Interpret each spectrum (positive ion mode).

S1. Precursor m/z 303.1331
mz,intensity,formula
70.066,2,
84.081,2,
86.097,4,
102.091,3,
144.102,9,C7H14NO2+
158.117,8,
195.091,37,C13H11N2+
207.091,5,C14H11N2+ (C2H8O4 lost)
225.102,2,
257.181,4,
267.112,4,
285.098,6,
285.123,100,C16H17N2O3+ (H2O lost)
286.125,2,
303.133,37,C16H19N2O4+ precursor
Interpretation: [M+H]+ of C16H18N2O4; best candidate, uncertain: Aspergillspin B, OCC(O)C(O)CC(O)c1nccc2c1[nH]c1ccccc12. tR 7.2 min.
Ranked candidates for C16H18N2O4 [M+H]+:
- Aspergillspin B, OCC(O)C(O)CC(O)c1nccc2c1[nH]c1ccccc12 (52%)
- something else (48%)

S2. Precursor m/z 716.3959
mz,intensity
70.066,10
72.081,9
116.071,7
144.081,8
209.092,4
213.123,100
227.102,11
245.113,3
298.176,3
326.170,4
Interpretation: Fragments with one fitting formula: 144.081 C10H10N+, 116.071 C5H10NO2+, 70.066 C4H8N+. No formula scored well. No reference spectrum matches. tR 7.2 min.

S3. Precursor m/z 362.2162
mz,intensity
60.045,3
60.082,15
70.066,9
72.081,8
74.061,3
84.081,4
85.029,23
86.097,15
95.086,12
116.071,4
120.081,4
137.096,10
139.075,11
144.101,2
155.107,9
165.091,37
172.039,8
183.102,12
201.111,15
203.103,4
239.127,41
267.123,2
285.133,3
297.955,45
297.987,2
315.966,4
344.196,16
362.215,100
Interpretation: Fragments with one fitting formula: 155.107 C9H15O2+, 139.075 C8H11O2+, 137.096 C9H13O+, 120.081 C8H10N+, 116.071 C5H10NO2+, 95.086 C7H11+, 85.029 C4H5O2+, 70.066 C4H8N+. Commonly read as 85.029 (the acylcarnitine marker), 70.066 (proline immonium), though other structures fit. No formula scored well. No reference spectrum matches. tR 7.2 min.

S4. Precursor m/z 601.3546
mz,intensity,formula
70.066,14,C4H8N+
72.081,18,C4H10N+
74.060,2,
116.071,7,C5H10NO2+
209.092,6,C10H13N2O3+
213.123,100,C10H17N2O3+
227.102,15,C10H15N2O4+
245.112,5,C10H17N2O5+
298.176,3,
326.171,5,C15H24N3O5+
Interpretation: Tentative composition C27H49N6O9+. tR 7.2 min.

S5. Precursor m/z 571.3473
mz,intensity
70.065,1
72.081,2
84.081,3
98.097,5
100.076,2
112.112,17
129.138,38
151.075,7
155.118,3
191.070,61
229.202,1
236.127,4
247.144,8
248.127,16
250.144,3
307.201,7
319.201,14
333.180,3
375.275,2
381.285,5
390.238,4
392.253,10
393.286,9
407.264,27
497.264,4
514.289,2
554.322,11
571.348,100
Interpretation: Neutral losses: NH3 to 554.322. Candidate ion formulas, none certain: C31H47N4O6+ 0.65. Assuming C31H47N4O6+: assigned ions: 554.322 C31H44N3O6+, 497.264 C28H37N2O6+, 407.264 C21H35N4O4+, 393.286 C21H37N4O3+, 392.253 C21H34N3O4+, 390.238 C21H32N3O4+, 381.285 C20H37N4O3+, 333.180 C18H25N2O4+, 319.201 C18H27N2O3+, 307.201 C17H27N2O3+, 250.144 C14H20NO3+, 248.127 C14H18NO3+, 247.144 C14H19N2O2+, 236.127 C13H18NO3+, 191.070 C11H11O3+, 155.118 C8H15N2O+, 151.075 C9H11O2+, 129.138 C7H17N2+, 112.112 C7H14N+, 98.097 C6H12N+, 84.081 C5H10N+. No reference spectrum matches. tR 7.2 min.

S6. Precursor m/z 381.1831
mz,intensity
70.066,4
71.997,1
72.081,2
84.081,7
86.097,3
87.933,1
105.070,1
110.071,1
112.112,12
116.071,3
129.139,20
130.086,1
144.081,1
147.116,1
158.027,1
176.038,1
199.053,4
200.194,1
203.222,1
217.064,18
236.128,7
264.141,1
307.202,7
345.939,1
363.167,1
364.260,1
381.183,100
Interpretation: Candidate ion formulas, none certain: C19H29N2O4S+ 0.58. If right, neutral C19H28N2O4S, [M+H]+. Assuming C19H29N2O4S+: peaks explained: 307.202 C17H27N2O3+, 236.128 C13H18NO3+, 217.064 C8H13N2O3S+, 158.027 C6H8NO2S+, 130.086 C6H12NO2+, 129.139 C7H17N2+, 116.071 C5H10NO2+, 112.112 C7H14N+, 105.070 C8H9+, 86.097 C5H12N+, 84.081 C5H10N+, 72.081 C4H10N+, 70.066 C4H8N+. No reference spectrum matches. tR 7.2 min.

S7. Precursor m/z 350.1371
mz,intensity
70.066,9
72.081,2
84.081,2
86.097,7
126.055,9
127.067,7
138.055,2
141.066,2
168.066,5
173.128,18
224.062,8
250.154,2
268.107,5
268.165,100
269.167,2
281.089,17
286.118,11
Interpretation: Fragments with one fitting formula: 173.128 C8H17N2O2+, 168.066 C8H10NO3+, 126.055 C6H8NO2+, 86.097 C5H12N+. Candidate ion formulas, none certain: C13H24N3O6S+ 0.30. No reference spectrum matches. tR 7.2 min.

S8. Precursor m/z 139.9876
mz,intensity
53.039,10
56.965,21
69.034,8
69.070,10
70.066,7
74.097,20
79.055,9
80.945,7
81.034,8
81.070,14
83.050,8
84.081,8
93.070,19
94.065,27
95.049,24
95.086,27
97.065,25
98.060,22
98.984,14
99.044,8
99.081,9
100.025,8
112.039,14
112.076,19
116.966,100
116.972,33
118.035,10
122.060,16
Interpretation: No formula scored well. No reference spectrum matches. tR 7.2 min.

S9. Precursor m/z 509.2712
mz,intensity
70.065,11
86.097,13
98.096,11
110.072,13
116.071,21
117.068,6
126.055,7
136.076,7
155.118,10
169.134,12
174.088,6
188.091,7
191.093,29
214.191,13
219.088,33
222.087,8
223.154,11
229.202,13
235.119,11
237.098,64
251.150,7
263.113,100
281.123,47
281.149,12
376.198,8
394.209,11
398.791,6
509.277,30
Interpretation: Fragments with one fitting formula: 174.088 C6H12N3O3+, 155.118 C8H15N2O+, 136.076 C8H10NO+, 126.055 C6H8NO2+, 116.071 C5H10NO2+, 110.072 C5H8N3+, 98.096 C6H12N+, 86.097 C5H12N+, 70.065 C4H8N+. No formula scored well. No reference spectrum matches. tR 7.2 min.

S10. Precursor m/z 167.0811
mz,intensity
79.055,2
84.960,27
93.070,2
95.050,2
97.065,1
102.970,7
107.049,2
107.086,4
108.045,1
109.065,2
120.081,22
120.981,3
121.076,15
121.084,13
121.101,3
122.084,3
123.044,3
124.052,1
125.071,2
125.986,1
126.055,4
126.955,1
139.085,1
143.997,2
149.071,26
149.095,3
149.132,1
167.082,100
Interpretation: Likely formula C8H10N2O2 ([M+H]+, ion C8H11N2O2+). tR 7.2 min.

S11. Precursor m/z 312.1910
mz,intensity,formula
56.050,4,C3H6N+
69.070,4,C5H9+
70.066,64,C4H8N+
72.081,6,C4H10N+
84.081,11,C5H10N+
86.097,21,C5H12N+
96.081,21,C6H10N+
110.072,14,C5H8N3+
116.071,5,C5H10NO2+
125.107,12,C7H13N2+
137.060,5,C8H9O2+
153.102,13,C8H13N2O+
156.076,5,C6H10N3O2+
167.117,5,C9H15N2O+
169.133,17,C9H17N2O+
176.056,18,
181.083,5,
181.098,17,C9H13N2O2+
199.107,4,C9H15N2O3+
210.058,23,
215.139,57,C10H19N2O3+ (C5H7NO lost)
221.165,23,C13H21N2O+ (C2H5NO3 lost)
266.185,18,
267.081,5,
271.262,6,
294.180,7,
295.092,14,
312.192,100,C15H26N3O4+ precursor
Interpretation: Likely formula C15H25N3O4 ([M+H]+, ion C15H26N3O4+). tR 7.3 min.
Ranked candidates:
- Pro-Thr-Ile, CCC(C)C(NC(=O)C(NC(=O)C1CCCN1)C(C)O)C(=O)O as [M+H-H2O]+ (6%)
- Pro-Pro-Val, CC(C)C(NC(=O)C1CCCN1C(=O)C1CCCN1)C(=O)O as [M+H]+ (4%)
- Pro-Val-Pro, CC(C)C(NC(=O)C1CCCN1)C(=O)N1CCCC1C(=O)O as [M+H]+ (4%)
- something else (86%)

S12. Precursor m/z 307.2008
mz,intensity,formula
70.040,2,
70.066,23,C4H8N+
72.081,2,C4H10N+
84.081,13,C5H10N+
85.065,1,C5H9O+
86.097,12,C5H12N+
109.065,1,C7H9O+
112.087,15,
116.071,2,C5H10NO2+
126.091,8,C7H12NO+
130.065,1,C9H8N+
130.086,10,C6H12NO2+
132.101,2,C6H14NO2+
136.112,12,C9H14N+
146.060,1,C9H8NO+
154.085,1,C8H12NO2+
158.060,2,C10H8NO+
169.046,5,
172.096,2,C8H14NO3+
220.068,19,
221.177,1,
238.078,17,
263.211,2,
265.190,2,
289.119,1,
289.190,2,C17H25N2O2+ (H2O lost)
290.103,1,
307.201,100,C17H27N2O3+ precursor
Interpretation: Tentative composition C17H27N2O3+. tR 7.3 min.

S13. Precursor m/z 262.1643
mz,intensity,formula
70.066,15,
84.081,4,
85.040,8,
86.060,3,
86.097,9,
88.040,14,
88.076,4,
116.070,20,
120.081,22,
121.101,3,
130.065,10,
132.080,15,
146.059,3,
148.039,8,
150.054,4,
182.153,12,C11H20NO+ (CH4O4 lost)
184.133,100,C10H18NO2+ (C2H6O3 lost)
187.086,4,
188.070,47,
191.106,4,
202.144,11,C10H20NO3+ (C2H4O2 lost)
205.096,16,
208.133,3,
216.113,17,
226.143,28,C12H20NO3+ (2 H2O lost)
244.154,7,C12H22NO4+ (H2O lost)
244.190,33,
262.166,10,C12H24NO5+ precursor
Interpretation: Tentative composition C12H24NO5+. This spectrum alone may not be enough to confirm it. tR 7.3 min.

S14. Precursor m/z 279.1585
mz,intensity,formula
57.071,10,C4H9+
84.081,7,
114.066,20,
130.086,4,
144.081,2,
149.023,100,C8H5O3+
150.127,7,
167.034,3,
177.054,7,C10H9O3+
Interpretation: Likely formula C16H22O4 ([M+H]+, ion C16H23O4+). tR 7.3 min.
Ranked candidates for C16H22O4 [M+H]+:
- Diisobutyl phthalate, CC(C)COC(=O)c1ccccc1C(=O)OCC(C)C (23%)
- Dibutyl phthalate, CCCCOC(=O)c1ccccc1C(=O)OCCCC (15%)
- Octyl hydrogen phthalate, CCCCCCCCOC(=O)c1ccccc1C(=O)O (10%)
- something else (52%)

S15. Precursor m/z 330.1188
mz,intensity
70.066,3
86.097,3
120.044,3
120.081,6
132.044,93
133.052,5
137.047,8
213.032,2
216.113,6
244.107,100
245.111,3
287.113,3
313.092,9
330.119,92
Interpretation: Fragments with one fitting formula: 120.081 C8H10N+. No formula scored well. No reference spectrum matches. tR 7.3 min.

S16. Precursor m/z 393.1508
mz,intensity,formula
172.060,2,
204.088,8,C9H10N5O+
216.088,86,C10H10N5O+
230.103,7,
240.087,13,
246.098,6,
258.098,4,
268.082,4,
272.113,4,
300.109,100,C14H14N5O3+ (C2H7NO3 lost)
301.111,2,
333.130,3,
343.114,4,
361.125,5,C15H17N6O5+ (CH4O lost)
393.150,7,C16H21N6O6+ precursor
Interpretation: [M+H]+ of C16H20N6O6; best candidate, uncertain: COC(=O)NC(C(=O)OC)C(O)Cc1c(C)nc2n(C)c3nc[nH]c3c(=O)n12. Likely class: Carboxylic acids and derivatives. tR 7.3 min.
Ranked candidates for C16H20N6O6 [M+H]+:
- COC(=O)NC(C(=O)OC)C(O)Cc1c(C)nc2n(C)c3nc[nH]c3c(=O)n12 (67%)
- COC(=O)NC(CC(O)c1c(C)nc2n(C)c3nc[nH]c3c(=O)n12)C(=O)OC (in silico) (3%)
- something else (30%)

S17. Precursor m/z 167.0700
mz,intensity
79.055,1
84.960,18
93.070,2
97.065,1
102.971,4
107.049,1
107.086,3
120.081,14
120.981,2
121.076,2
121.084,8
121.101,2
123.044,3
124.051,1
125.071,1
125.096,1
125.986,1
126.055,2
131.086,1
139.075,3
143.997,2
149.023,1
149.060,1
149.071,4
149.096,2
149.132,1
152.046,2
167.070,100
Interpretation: Neutral losses: CO to 139.075. Fragments with one fitting formula: 126.055 C6H8NO2+, 125.071 C6H9N2O+, 123.044 C7H7O2+, 121.076 C7H9N2+, 107.086 C8H11+, 107.049 C7H7O+, 97.065 C6H9O+, 93.070 C7H9+, 79.055 C6H7+. No formula scored well. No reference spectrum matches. tR 7.3 min.

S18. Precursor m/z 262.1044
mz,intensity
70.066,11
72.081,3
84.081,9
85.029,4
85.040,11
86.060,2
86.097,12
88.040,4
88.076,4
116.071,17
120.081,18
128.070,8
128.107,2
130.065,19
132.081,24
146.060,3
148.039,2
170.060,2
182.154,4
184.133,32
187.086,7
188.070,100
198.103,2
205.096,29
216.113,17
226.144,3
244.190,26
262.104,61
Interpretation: Fragments with one fitting formula: 132.081 C9H10N+, 120.081 C8H10N+, 116.071 C5H10NO2+, 86.097 C5H12N+, 85.040 C3H5N2O+, 84.081 C5H10N+, 70.066 C4H8N+. Commonly read as 120.081 (phenylalanine immonium), though other structures fit. No formula scored well. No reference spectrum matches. tR 7.3 min.

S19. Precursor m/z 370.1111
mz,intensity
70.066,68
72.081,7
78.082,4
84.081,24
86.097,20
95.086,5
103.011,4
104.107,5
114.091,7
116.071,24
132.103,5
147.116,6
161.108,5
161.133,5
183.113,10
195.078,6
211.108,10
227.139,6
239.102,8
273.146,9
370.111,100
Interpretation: Fragments with one fitting formula: 161.133 C12H17+, 161.108 C10H13N2+, 147.116 C11H15+, 116.071 C5H10NO2+, 114.091 C6H12NO+, 104.107 C5H14NO+, 86.097 C5H12N+, 84.081 C5H10N+. Commonly read as 86.097 (leucine or isoleucine immonium), 84.081 (lysine or pipecolate immonium), though other structures fit. No formula scored well. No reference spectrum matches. tR 7.3 min.

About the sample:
Organism: Mus musculus
Sample metadata: treatment: high-fat diet
Data set: The effect of Hyperoside in High-fat Fed mus on Metabolism
